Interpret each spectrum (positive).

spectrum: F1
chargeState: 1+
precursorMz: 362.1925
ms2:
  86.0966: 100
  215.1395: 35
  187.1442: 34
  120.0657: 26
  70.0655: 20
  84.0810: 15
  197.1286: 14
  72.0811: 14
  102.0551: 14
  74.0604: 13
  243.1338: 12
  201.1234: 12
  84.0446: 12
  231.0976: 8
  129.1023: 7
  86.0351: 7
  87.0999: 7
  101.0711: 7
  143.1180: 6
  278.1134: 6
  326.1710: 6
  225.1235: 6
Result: Main product ions: 215.1395 C10H19N2O3+, 197.1286 C10H17N2O2+, 187.1442 C9H19N2O2+, 86.0966 C5H12N+, 84.0810 C5H10N+, 70.0655 C4H8N+. Tentatively Leu-Thr-Glu, CC(C)CC(N)C(=O)NC(C(=O)NC(CCC(=O)O)C(=O)O)C(C)O or a related isomer (C15H27N3O7, [M+H]+). Class: Polypeptides. Eluted at 0.6 min.
Possible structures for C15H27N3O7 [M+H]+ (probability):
Leu-Glu-Thr, CC(C)CC(N)C(=O)NC(CCC(=O)O)C(=O)NC(C(=O)O)C(C)O 9%
Ile-Glu-Thr, CCC(C)C(N)C(=O)NC(CCC(=O)O)C(=O)NC(C(=O)O)C(C)O 5%
Leu-Thr-Glu, CC(C)CC(N)C(=O)NC(C(=O)NC(CCC(=O)O)C(=O)O)C(C)O 4%
other 82%

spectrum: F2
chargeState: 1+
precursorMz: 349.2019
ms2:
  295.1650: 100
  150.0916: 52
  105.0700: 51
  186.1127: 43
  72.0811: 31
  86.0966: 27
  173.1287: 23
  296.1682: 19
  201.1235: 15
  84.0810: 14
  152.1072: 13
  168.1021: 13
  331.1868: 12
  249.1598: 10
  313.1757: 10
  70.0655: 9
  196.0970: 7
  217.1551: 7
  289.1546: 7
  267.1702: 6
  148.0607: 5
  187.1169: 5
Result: Fragments with one fitting formula: 150.0916 C9H12NO+, 105.0700 C8H9+, 72.0811 C4H10N+. Eluted at 0.6 min.

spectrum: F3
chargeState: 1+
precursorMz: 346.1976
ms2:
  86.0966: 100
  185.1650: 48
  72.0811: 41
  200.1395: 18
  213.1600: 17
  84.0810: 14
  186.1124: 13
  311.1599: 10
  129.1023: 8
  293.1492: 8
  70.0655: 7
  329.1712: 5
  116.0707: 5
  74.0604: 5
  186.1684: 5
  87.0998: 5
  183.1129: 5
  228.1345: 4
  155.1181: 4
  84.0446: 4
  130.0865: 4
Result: Precursor loses C6H10O4 to 200.1395. Main product ions: 200.1395 C9H18N3O2+, 185.1650 C10H21N2O+, 86.0966 C5H12N+, 72.0811 C4H10N+. Ion C15H28N3O6+, likely [M+H]+ of C15H27N3O6; structure open. Class: Polypeptides. Eluted at 0.6 min.
Possible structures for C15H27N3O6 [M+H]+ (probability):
Val-Leu-Asp, CC(C)CC(NC(=O)C(N)C(C)C)C(=O)NC(CC(=O)O)C(=O)O 11%
Val-Ile-Asp, CCC(C)C(NC(=O)C(N)C(C)C)C(=O)NC(CC(=O)O)C(=O)O 5%
Leu-Val-Asp, CC(C)CC(N)C(=O)NC(C(=O)NC(CC(=O)O)C(=O)O)C(C)C 3%
other 81%

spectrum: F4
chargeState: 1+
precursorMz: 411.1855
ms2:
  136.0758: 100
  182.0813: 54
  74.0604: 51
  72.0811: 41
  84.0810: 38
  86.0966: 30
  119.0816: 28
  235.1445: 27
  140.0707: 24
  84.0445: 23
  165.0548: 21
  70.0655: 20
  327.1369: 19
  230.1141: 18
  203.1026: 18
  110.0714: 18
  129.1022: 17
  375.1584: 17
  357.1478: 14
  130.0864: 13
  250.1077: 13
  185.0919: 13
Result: Fragments with one fitting formula: 84.0810 C5H10N+, 74.0604 C3H8NO+, 72.0811 C4H10N+. Often a marker: 84.0810 (lysine or pipecolate immonium); isomers are possible. Eluted at 0.6 min.

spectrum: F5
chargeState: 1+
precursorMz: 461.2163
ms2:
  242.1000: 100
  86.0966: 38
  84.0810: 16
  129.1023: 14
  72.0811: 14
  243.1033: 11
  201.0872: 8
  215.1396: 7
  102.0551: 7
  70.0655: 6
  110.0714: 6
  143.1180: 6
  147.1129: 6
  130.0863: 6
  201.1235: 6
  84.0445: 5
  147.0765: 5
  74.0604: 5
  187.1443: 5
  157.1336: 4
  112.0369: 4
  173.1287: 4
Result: Fragments with one fitting formula: 86.0966 C5H12N+, 84.0810 C5H10N+, 72.0811 C4H10N+. Often a marker: 86.0966 (leucine or isoleucine immonium), 84.0810 (lysine or pipecolate immonium); isomers are possible. Eluted at 0.6 min.

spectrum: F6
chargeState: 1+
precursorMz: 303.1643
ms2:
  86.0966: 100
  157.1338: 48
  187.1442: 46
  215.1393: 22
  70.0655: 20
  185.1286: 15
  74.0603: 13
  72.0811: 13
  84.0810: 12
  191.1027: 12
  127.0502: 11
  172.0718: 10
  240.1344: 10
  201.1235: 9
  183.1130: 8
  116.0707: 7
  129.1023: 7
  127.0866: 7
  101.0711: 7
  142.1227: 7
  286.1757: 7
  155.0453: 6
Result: Ion C12H23N4O5+, likely [M+H]+ of C12H22N4O5; structure open. Eluted at 0.6 min.

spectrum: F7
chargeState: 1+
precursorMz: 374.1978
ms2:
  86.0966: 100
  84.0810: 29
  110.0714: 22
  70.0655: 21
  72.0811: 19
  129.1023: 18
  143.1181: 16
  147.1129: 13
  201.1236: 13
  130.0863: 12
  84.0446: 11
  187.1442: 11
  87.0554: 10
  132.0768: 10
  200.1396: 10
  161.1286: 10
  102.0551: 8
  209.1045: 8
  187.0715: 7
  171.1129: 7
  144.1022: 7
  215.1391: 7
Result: Fragments with one fitting formula: 86.0966 C5H12N+, 84.0810 C5H10N+, 70.0655 C4H8N+. Often a marker: 86.0966 (leucine or isoleucine immonium), 84.0810 (lysine or pipecolate immonium), 70.0655 (proline immonium); isomers are possible. Eluted at 0.6 min.

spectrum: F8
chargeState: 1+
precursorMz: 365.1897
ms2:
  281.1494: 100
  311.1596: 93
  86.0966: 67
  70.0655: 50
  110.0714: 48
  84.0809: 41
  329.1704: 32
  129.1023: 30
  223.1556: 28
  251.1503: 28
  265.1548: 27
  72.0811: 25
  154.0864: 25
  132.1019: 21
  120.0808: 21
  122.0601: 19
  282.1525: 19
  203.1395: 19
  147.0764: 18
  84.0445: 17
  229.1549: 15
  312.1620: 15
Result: Precursor loses 2 H2O to 329.1704, 3 H2O to 311.1596. Ion C15H29N2O8+, likely [M+H]+ of C15H28N2O8; structure open. Eluted at 0.6 min.

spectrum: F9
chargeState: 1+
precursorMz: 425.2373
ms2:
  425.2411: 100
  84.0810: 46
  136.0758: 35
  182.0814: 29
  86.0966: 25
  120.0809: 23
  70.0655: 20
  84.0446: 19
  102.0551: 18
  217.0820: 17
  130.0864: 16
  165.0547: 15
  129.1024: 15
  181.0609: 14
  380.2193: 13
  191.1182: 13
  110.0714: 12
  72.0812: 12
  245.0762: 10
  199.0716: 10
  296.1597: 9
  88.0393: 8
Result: Fragments with one fitting formula: 86.0966 C5H12N+, 84.0810 C5H10N+, 70.0655 C4H8N+. Often a marker: 86.0966 (leucine or isoleucine immonium), 84.0810 (lysine or pipecolate immonium), 70.0655 (proline immonium); isomers are possible. Eluted at 0.6 min.

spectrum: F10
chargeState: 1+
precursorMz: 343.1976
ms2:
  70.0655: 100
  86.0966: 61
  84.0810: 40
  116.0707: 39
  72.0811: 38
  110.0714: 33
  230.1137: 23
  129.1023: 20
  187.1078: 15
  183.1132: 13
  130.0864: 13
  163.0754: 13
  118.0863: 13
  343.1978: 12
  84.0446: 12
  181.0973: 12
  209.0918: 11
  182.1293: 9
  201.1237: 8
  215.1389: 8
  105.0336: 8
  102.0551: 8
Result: Peaks explained: 86.0966 C5H12N+, 84.0810 C5H10N+, 70.0655 C4H8N+. Tentatively Leu-Asn-Pro, CC(C)CC(N)C(=O)NC(CC(N)=O)C(=O)N1CCCC1C(=O)O or a related isomer (C15H26N4O5, [M+H]+). Eluted at 0.7 min.
Possible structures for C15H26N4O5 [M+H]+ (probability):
Leu-Asn-Pro, CC(C)CC(N)C(=O)NC(CC(N)=O)C(=O)N1CCCC1C(=O)O 12%
Ile-Asn-Pro, CCC(C)C(N)C(=O)NC(CC(N)=O)C(=O)N1CCCC1C(=O)O 6%
other 82%

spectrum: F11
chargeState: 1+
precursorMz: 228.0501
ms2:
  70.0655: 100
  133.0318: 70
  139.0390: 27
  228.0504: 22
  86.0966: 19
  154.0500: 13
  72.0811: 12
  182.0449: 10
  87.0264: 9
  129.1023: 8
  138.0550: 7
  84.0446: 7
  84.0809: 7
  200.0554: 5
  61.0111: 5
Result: Precursor loses CH2O2 to 182.0449, C2H2O3 to 154.0500. The ion is C9H10NO6+. Eluted at 0.7 min.

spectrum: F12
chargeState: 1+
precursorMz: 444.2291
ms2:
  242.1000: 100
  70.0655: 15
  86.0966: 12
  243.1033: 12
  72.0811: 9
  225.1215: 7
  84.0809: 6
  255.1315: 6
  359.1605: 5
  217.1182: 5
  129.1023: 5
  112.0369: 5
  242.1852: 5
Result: Fragments with one fitting formula: 86.0966 C5H12N+, 72.0811 C4H10N+, 70.0655 C4H8N+. Eluted at 0.7 min.

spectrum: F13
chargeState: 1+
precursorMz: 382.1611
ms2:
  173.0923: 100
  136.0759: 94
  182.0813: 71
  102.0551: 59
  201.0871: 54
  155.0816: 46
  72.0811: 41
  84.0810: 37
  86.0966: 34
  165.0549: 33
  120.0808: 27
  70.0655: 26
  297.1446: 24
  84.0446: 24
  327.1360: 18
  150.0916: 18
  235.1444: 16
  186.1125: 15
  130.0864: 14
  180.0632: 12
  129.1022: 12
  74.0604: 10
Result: Fragment formulas: 173.0923 C7H13N2O3+, 136.0759 C8H10NO+. Tentatively Ala-Glu-Tyr, CC(N)C(=O)NC(CCC(=O)O)C(=O)NC(Cc1ccc(O)cc1)C(=O)O or a related isomer (C17H23N3O7, [M+H]+). Eluted at 0.7 min.
Possible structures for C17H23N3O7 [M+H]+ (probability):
Ala-Glu-Tyr, CC(N)C(=O)NC(CCC(=O)O)C(=O)NC(Cc1ccc(O)cc1)C(=O)O 11%
other 89%

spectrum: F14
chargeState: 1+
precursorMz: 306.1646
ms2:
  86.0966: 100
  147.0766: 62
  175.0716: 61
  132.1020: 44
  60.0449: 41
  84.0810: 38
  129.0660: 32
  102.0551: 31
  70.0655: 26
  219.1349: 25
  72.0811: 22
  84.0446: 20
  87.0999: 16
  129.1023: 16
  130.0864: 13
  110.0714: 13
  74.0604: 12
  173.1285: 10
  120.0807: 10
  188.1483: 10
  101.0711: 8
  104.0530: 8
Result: Fragments: 175.0716 C6H11N2O4+, 147.0766 C5H11N2O3+, 86.0966 C5H12N+. Tentatively Ser-Ser-Ile, CCC(C)C(NC(=O)C(CO)NC(=O)C(N)CO)C(=O)O or a related isomer (C12H23N3O6, [M+H]+). Class: Polypeptides. Eluted at 0.7 min.
Possible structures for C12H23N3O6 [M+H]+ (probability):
Ser-Ser-Leu, CC(C)CC(NC(=O)C(CO)NC(=O)C(N)CO)C(=O)O 30%
Ser-Ser-Ile, CCC(C)C(NC(=O)C(CO)NC(=O)C(N)CO)C(=O)O 17%
other 53%

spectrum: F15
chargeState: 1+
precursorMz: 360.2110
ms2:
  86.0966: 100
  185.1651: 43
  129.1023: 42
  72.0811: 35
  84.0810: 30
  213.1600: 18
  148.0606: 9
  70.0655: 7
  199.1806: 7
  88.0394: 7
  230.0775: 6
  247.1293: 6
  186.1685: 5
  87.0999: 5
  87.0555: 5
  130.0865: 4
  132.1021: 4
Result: Assigned ions: 185.1651 C10H21N2O+, 86.0966 C5H12N+, 72.0811 C4H10N+. Tentatively Leu-Val-Glu, CC(C)CC(N)C(=O)NC(C(=O)NC(CCC(=O)O)C(=O)O)C(C)C or a related isomer (C16H29N3O6, [M+H]+). Class: Polypeptides. Eluted at 0.7 min.
Possible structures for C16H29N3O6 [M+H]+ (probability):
Val-Ile-Glu, CCC(C)C(NC(=O)C(N)C(C)C)C(=O)NC(CCC(=O)O)C(=O)O 6%
Leu-Val-Glu, CC(C)CC(N)C(=O)NC(C(=O)NC(CCC(=O)O)C(=O)O)C(C)C 4%
Ile-Val-Glu, CCC(C)C(N)C(=O)NC(C(=O)NC(CCC(=O)O)C(=O)O)C(C)C 4%
other 86%

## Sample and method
Species: Mus musculus
Mass spectrometer: Q Exactive
Method: C18 UHPLC, Q Exactive, positive mode
Material: feces
Strain: C57BL/6N
Dataset: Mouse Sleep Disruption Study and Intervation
Tags: Sleep Disruption
MassIVE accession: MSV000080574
